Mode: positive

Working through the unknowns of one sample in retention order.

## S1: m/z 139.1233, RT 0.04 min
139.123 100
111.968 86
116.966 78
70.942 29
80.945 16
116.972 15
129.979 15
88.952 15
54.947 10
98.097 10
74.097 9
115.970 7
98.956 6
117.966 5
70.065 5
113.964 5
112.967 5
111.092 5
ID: Ion formula probably C8H15N2+. This spectrum alone may not be enough to confirm it. Much of the strong signal is not assigned to this ion.

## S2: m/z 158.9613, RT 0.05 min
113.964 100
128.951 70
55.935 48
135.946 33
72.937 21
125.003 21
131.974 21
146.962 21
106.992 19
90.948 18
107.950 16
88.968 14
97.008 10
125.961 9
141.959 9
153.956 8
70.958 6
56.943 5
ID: Likely inorganic or metal-containing ion. Estimated probability 0.80.

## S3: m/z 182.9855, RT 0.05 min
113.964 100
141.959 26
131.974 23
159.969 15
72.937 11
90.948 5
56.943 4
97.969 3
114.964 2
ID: Likely inorganic or metal-containing ion. Estimated probability 0.80.

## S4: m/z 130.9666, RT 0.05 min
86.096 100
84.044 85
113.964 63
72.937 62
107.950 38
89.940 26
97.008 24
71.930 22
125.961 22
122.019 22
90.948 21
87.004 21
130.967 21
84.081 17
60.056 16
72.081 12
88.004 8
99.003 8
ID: Likely iron adduct ion: FeC2H5NO2+. Estimated probability 0.97.

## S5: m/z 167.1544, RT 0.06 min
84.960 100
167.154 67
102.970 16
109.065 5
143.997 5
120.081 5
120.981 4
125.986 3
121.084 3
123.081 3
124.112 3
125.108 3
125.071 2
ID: Ion formula probably C10H19N2+. This spectrum alone may not be enough to confirm it. Much of the strong signal is not assigned to this ion.

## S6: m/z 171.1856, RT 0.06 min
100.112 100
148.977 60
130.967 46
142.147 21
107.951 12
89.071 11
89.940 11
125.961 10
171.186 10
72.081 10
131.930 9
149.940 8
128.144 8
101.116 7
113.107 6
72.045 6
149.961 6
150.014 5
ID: Ion formula C10H23N2+; adduct and structure open. A better scan would help confirm this. Much of the strong signal is not assigned to this ion.

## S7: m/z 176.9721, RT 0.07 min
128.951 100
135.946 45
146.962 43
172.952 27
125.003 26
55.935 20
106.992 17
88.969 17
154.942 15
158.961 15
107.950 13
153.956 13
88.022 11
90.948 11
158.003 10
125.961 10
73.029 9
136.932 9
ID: Likely inorganic or metal-containing ion. Estimated probability 0.80.

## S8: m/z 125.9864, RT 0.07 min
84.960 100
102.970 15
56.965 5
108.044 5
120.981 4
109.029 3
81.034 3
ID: Likely calcium adduct ion: CaC3H4NO2+. Estimated probability 0.65.

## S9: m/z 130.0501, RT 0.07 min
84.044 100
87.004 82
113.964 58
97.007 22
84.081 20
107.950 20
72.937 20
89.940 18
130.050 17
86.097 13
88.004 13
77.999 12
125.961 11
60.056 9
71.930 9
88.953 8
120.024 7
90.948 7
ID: Ion C5H8NO3+, likely [M+H]+ of C5H7NO3; structure open. Much of the strong signal is not assigned to this ion.

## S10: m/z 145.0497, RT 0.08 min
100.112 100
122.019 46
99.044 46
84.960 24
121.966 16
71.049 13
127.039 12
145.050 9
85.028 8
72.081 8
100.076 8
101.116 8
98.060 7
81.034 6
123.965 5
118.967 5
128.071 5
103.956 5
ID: Ion formula C6H9O4+; adduct and structure open. Much of the strong signal is not assigned to this ion.

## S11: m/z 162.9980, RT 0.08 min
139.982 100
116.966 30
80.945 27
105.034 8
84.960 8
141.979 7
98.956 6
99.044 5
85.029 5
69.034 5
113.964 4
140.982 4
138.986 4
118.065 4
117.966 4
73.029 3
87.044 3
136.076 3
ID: Likely inorganic or metal-containing ion. Estimated probability 0.80.

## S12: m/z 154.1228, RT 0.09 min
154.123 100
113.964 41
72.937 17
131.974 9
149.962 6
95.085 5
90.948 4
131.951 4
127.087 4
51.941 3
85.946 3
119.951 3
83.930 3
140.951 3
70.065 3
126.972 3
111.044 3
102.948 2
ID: Ion formula probably C9H16NO+. A better scan would help confirm this.

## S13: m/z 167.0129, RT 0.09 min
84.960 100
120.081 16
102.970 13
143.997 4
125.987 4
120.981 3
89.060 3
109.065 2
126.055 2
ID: Likely inorganic or metal-containing ion. Estimated probability 0.80.

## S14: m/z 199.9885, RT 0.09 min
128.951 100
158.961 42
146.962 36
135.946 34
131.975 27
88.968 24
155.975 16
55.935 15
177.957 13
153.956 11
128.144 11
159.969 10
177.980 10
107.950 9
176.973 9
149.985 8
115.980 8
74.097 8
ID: Likely inorganic or metal-containing ion. Estimated probability 0.80.

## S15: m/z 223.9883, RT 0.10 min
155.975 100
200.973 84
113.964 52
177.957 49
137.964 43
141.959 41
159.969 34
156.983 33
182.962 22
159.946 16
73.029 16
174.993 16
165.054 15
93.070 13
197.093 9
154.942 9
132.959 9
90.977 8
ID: Likely inorganic or metal-containing ion. Estimated probability 0.80.

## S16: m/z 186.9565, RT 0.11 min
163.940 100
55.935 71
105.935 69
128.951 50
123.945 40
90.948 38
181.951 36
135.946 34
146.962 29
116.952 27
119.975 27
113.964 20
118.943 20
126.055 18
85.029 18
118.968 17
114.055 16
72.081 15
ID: Likely inorganic or metal-containing ion. Estimated probability 0.80.

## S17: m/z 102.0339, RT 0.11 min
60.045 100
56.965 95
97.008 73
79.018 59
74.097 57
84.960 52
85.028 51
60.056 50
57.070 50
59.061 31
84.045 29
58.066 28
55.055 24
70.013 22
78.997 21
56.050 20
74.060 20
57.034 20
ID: Not annotated.

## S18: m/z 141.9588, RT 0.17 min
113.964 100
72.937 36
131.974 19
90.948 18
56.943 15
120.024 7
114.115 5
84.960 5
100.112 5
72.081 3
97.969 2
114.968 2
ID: Likely inorganic or metal-containing ion. Estimated probability 0.80.

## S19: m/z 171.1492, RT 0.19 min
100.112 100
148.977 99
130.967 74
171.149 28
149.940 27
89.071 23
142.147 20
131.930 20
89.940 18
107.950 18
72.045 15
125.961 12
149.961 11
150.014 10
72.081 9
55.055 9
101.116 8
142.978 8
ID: Ion C9H19N2O+, likely [M+H]+ of C9H18N2O; structure open. Much of the strong signal is not assigned to this ion.

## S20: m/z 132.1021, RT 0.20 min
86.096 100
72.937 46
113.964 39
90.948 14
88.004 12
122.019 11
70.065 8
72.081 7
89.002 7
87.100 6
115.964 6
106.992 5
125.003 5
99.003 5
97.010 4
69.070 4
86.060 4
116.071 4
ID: Ion C6H14NO2+, likely [M+H]+ of C6H13NO2; structure open. Much of the strong signal is not assigned to this ion.

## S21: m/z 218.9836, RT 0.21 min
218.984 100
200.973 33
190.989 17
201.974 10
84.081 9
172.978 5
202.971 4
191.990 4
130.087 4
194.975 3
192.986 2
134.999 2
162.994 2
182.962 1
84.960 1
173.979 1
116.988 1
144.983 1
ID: Ion formula probably C7H4N2NaO3S+. This spectrum alone may not be enough to confirm it. Estimated probability 0.69.
Annotated peaks: 134.999 = C4H4N2NaS+ loss of C3O3 | 162.994 = C5H4N2NaOS+ loss of C2O2 | 190.989 = C6H4N2NaO2S+ loss of CO | 218.984 = precursor

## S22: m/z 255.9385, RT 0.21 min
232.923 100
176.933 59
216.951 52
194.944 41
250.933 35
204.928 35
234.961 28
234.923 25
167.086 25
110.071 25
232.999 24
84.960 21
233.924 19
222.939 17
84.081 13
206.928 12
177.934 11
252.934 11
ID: Likely inorganic or metal-containing ion. Estimated probability 0.80.

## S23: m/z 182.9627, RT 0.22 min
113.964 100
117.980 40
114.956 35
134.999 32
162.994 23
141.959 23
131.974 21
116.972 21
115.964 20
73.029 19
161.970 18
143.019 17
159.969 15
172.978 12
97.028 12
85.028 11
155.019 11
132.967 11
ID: Likely inorganic or metal-containing ion. A better scan would help confirm this. Estimated probability 0.73.

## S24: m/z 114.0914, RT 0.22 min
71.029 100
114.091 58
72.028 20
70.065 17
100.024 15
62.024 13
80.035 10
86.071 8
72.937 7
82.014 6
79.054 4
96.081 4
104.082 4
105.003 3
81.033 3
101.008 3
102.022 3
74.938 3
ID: Ion C6H12NO+, likely [M+H]+ of C6H11NO; structure open.

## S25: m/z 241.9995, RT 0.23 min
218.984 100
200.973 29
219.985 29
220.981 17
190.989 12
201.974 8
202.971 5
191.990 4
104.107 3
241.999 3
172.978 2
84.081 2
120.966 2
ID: Likely inorganic or metal-containing ion. Estimated probability 0.80.
